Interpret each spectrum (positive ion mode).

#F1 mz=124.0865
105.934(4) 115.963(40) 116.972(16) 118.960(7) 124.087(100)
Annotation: Likely formula C6H9N3 ([M+H]+, ion C6H10N3+). Retention time: 598 s.

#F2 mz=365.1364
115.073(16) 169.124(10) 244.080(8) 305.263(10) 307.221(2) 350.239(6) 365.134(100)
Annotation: Best ion formula, uncertain: C20H22NaO5+. Another ion of the same compound would help confirm this. Retention time: 591 s.

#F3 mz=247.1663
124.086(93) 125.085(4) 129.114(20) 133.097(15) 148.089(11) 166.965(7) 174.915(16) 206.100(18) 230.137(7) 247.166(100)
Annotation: Best ion formula, uncertain: C12H19N6+. This scan alone may not settle the call. Confidence 0.90. Retention time: 594 s.
Peak assignments: 124.086 C6H10N3+ (C6H9N3 lost) | 129.114 C5H13N4+ (C7H6N2 lost) | 247.166 C12H19N6+ (precursor)

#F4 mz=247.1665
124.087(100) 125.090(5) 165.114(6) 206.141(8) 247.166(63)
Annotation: Best ion formula, uncertain: C12H19N6+. This scan alone may not settle the call. Confidence 0.89. Retention time: 595 s.
Peak assignments: 124.087 C6H10N3+ (C6H9N3 lost) | 165.114 C8H13N4+ (C4H6N2 lost) | 206.141 C10H16N5+ (C2H3N lost) | 247.166 C12H19N6+ (precursor)

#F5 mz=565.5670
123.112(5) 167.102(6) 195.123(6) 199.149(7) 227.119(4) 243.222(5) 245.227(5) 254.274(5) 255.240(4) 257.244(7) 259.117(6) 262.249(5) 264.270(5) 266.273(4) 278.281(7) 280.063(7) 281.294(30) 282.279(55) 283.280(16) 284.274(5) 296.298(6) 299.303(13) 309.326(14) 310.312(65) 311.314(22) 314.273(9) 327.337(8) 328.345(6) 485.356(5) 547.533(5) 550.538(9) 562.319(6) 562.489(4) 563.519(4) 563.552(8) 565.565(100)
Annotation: Best ion formula, uncertain: C36H73N2O2+. Confidence 0.58. Retention time: 585 s.
Candidates for C36H72N2O2 [M+H]+, with the chance of each: N-[2-(hexadecanoylamino)ethyl]octadecanamide, CCCCCCCCCCCCCCCCCC(=O)NCCNC(=O)CCCCCCCCCCCCCCC (20%) | N-[4-(hexadecanoylamino)butyl]hexadecanamide, CCCCCCCCCCCCCCCC(=O)NCCCCNC(=O)CCCCCCCCCCCCCCC (10%) | not listed (70%)
Peak assignments: 199.149 C15H19+ | 245.227 C18H29+ | 264.270 C18H34N+ | 281.294 C18H37N2+ | 282.279 C18H36NO+ | 309.326 C20H41N2+ | 310.312 C20H40NO+ | 327.337 C20H43N2O+ | 565.565 C36H73N2O2+ (precursor)

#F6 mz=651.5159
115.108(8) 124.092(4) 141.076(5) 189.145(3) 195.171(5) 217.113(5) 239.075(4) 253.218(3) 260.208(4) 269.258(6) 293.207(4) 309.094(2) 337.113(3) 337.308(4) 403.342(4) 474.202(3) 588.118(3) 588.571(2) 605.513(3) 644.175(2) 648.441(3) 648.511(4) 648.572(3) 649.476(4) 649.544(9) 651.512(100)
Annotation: Losses from the precursor: CH2O2 to 605.513. Low-mass fragments fit 141.076 C5H9N4O+. Retention time: 584 s.

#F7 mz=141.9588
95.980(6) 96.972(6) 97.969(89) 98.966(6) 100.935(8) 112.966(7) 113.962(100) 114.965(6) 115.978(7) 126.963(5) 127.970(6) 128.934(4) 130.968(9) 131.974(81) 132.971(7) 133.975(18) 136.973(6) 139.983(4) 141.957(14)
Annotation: Likely inorganic or metal-containing ion. Confidence 0.80. Retention time: 600 s.

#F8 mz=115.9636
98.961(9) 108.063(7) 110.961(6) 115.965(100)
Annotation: Likely inorganic or metal-containing ion. This scan alone may not settle the call. Confidence 0.72. Retention time: 598 s.

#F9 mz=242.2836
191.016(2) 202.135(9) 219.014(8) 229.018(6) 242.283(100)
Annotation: Composition C16H36N+; not identified further. Retention time: 595 s.

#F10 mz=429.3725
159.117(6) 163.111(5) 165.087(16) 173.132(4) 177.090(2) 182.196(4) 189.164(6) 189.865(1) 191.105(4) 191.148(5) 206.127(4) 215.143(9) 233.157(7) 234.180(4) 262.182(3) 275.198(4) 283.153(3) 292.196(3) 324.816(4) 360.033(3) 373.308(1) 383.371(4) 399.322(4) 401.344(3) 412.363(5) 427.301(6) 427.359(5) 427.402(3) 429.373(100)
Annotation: Best ion formula, uncertain: C29H49O2+. Retention time: 585 s.

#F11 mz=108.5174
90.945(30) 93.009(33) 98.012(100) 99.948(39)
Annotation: Likely inorganic or metal-containing ion. This scan alone may not settle the call. Confidence 0.72. Retention time: 599 s.

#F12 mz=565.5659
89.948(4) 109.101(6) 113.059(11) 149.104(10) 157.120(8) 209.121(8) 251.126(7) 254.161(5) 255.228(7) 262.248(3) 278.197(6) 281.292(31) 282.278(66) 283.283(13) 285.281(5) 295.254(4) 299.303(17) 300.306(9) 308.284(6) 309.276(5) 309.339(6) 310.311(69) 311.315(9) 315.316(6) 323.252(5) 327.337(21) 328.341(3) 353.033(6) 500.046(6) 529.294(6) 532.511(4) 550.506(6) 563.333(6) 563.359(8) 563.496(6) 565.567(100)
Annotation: Best ion formula, uncertain: C36H73N2O2+. Confidence 0.70. Retention time: 587 s.
Candidates for C36H72N2O2 [M+H]+, with the chance of each: N-[2-(hexadecanoylamino)ethyl]octadecanamide, CCCCCCCCCCCCCCCCCC(=O)NCCNC(=O)CCCCCCCCCCCCCCC (32%) | N-[4-(hexadecanoylamino)butyl]hexadecanamide, CCCCCCCCCCCCCCCC(=O)NCCCCNC(=O)CCCCCCCCCCCCCCC (15%) | not listed (53%)
Peak assignments: 109.101 C8H13+ | 113.059 C6H9O2+ | 282.278 C18H36NO+ | 299.303 C18H39N2O+ | 309.276 C20H37O2+ | 310.311 C20H40NO+ | 327.337 C20H43N2O+ | 565.567 C36H73N2O2+ (precursor)

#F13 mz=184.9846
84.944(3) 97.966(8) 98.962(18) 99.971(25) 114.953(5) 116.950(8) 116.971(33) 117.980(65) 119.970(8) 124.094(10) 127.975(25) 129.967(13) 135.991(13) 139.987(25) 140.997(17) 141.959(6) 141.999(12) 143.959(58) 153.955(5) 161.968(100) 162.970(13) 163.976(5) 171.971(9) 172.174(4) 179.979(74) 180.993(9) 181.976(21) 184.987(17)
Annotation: Likely inorganic or metal-containing ion. Confidence 0.80. Retention time: 598 s.

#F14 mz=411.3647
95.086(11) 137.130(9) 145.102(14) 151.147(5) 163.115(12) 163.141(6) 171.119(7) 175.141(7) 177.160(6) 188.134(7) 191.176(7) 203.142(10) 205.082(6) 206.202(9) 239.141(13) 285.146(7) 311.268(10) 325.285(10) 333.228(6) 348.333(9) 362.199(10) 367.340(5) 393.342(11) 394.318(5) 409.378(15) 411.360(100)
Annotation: Best ion formula, uncertain: C29H47O+. This scan alone may not settle the call. Retention time: 584 s.

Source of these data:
Organism or sample type: Homo sapiens
Acquired on: maXis
Preparation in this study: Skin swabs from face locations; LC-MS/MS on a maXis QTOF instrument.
Run details: time: day 1, 24 hours after first use; material: facial skin swab; treatment: Colgate facial cleanser
Title: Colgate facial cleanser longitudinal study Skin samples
